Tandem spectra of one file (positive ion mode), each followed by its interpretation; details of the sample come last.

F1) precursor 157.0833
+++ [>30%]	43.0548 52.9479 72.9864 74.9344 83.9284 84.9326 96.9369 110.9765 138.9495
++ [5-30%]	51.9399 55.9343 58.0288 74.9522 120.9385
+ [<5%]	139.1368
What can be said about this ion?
Reads as inorganic or metal-containing ion. Confidence 0.80.

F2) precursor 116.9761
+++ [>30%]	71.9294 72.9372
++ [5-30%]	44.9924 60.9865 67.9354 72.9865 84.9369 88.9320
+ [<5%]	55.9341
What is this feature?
Reads as inorganic or metal-containing ion. Confidence 0.80.

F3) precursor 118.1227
+++ [>30%]	44.0501 [C2H6N+ loss of C4H10O] 58.0651 [C3H8N+ loss of C3H8O] 59.0732
++ [5-30%]	45.0339 [C2H5O+ loss of C4H11N] 62.9819 67.9354 71.9284 72.0811 [C4H10N+ loss of C2H6O] 72.9371 74.0967 [C4H12N+ loss of C2H4O] 100.1120 [C6H14N+ loss of H2O] 118.1218 [C6H16NO+ precursor]
+ [<5%]	55.9351 68.9364 87.9440 89.9385 100.1389
Best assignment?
Likely N,N-Diethylethanolamine, CCN(CC)CCO (C6H15NO, [M+H]+). Class: Organonitrogen compounds. Confidence 0.79.
Chance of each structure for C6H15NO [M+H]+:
  0.79 N,N-Diethylethanolamine, CCN(CC)CCO
  0.21 not listed

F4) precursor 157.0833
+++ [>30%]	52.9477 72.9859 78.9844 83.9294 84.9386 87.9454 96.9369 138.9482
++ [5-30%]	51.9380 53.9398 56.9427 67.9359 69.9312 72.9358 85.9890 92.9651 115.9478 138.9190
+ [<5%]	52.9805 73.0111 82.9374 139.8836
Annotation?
Reads as inorganic or metal-containing ion. Confidence 0.80.

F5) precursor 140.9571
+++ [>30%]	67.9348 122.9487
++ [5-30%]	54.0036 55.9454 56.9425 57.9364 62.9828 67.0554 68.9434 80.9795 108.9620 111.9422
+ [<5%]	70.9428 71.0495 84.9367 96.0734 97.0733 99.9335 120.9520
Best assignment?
Reads as inorganic or metal-containing ion. Confidence 0.80.

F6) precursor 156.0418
+++ [>30%]	43.0538 [C3H7+] 112.0517 114.9464
++ [5-30%]	86.9453 99.9471 109.9588 112.0683
Identity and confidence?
Tentative composition C3H11NO4P+. Confidence 0.86.
Chance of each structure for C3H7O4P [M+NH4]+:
  0.30 Fosfomycin, CC1OC1P(=O)(O)O
  0.70 not listed

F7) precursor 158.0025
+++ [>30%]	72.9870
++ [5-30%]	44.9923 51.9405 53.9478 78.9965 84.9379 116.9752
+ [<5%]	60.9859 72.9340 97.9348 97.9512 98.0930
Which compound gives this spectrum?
Reads as inorganic or metal-containing ion. Confidence 0.80.

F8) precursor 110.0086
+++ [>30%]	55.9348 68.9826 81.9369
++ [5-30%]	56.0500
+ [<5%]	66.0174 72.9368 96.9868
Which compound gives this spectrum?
Reads as inorganic or metal-containing ion. Confidence 0.80.

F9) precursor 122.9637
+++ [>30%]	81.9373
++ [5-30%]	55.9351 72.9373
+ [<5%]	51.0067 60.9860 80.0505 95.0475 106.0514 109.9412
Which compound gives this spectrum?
Reads as inorganic or metal-containing ion. Confidence 0.80.

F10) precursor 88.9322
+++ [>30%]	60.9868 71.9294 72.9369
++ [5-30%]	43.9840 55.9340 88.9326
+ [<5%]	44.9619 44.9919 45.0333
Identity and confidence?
Reads as inorganic or metal-containing ion. Confidence 0.80.

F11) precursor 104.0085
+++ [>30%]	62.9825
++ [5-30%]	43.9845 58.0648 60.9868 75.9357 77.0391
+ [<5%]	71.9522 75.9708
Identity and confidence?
Reads as inorganic or metal-containing ion. Confidence 0.80.

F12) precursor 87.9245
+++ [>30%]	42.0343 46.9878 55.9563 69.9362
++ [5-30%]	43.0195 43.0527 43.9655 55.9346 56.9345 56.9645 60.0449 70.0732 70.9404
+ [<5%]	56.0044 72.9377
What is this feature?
Reads as inorganic or metal-containing ion. Confidence 0.80.

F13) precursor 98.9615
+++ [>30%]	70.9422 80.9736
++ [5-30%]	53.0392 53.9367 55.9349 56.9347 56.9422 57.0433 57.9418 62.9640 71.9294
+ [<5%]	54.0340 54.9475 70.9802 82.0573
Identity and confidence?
Reads as inorganic or metal-containing ion. Confidence 0.80.

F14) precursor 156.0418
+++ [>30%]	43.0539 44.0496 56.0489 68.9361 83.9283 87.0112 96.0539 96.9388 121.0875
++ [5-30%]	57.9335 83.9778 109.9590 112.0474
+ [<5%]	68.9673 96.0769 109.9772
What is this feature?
Low-mass fragments fit 44.0496 C2H6N+, 43.0539 C3H7+.

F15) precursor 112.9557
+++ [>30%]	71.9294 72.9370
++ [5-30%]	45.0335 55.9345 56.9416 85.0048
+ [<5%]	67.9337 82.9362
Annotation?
Reads as inorganic or metal-containing ion. Confidence 0.80.

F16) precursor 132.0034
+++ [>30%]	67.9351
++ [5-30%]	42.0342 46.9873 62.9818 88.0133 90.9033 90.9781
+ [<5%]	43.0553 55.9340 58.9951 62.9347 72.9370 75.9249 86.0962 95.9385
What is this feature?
Reads as inorganic or metal-containing ion. Confidence 0.80.

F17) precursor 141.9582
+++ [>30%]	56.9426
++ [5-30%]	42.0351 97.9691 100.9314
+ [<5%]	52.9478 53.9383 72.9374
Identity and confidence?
Reads as inorganic or metal-containing ion. Confidence 0.80.

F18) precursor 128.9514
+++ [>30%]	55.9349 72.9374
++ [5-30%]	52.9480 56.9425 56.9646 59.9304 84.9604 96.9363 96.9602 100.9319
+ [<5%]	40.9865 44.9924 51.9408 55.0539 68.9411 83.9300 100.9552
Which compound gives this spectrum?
Reads as inorganic or metal-containing ion. Confidence 0.80.

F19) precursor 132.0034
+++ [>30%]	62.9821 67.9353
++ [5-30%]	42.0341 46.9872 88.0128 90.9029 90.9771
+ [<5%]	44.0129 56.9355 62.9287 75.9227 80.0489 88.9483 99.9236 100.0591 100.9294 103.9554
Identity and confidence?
Reads as inorganic or metal-containing ion. Confidence 0.80.

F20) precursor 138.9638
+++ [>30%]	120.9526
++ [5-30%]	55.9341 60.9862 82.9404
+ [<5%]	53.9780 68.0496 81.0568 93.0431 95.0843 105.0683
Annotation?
Reads as inorganic or metal-containing ion. Confidence 0.80.

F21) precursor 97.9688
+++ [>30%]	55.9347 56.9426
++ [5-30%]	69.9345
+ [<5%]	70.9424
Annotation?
Reads as inorganic or metal-containing ion. Confidence 0.80.

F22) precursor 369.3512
+++ [>30%]	83.0865 109.1010 [C8H13+] 111.1160 [C8H15+] 123.1165 [C9H15+] 133.1003 [C10H13+] 147.1162 [C11H15+] 161.1326 [C12H17+] 203.1800 369.3496 [C27H45+ precursor]
++ [5-30%]	57.0691 [C4H9+] 81.0693 [C6H9+] 95.0839 97.1007 [C7H13+] 107.0864 119.0840 121.0996 135.1167 [C10H15+] 163.1453 175.1458 257.2202 259.2429 326.7998
What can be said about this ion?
Tentatively 5-beta-cholestan-3-beta,6-beta-diol, CC(C)CCCC(C)C1CCC2C3CC(O)C4CC(O)CCC4(C)C3CCC12C or a related isomer (C27H48O2, [M+H-2H2O]+). Class: Steroids and steroid derivatives. Confidence 0.65.
Chance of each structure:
  0.30 Cholesterol, CC(C)CCCC(C)C1CCC2C3CC=C4CC(O)CCC4(C)C3CCC12C as [M+H-H2O]+
  0.05 5-beta-cholestan-3-beta,6-beta-diol, CC(C)CCCC(C)C1CCC2C3CC(O)C4CC(O)CCC4(C)C3CCC12C as [M+H-2H2O]+
  0.65 not listed

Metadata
Source: Homo sapiens
MS platform: 6545 Q-TOF LC/MS
Title: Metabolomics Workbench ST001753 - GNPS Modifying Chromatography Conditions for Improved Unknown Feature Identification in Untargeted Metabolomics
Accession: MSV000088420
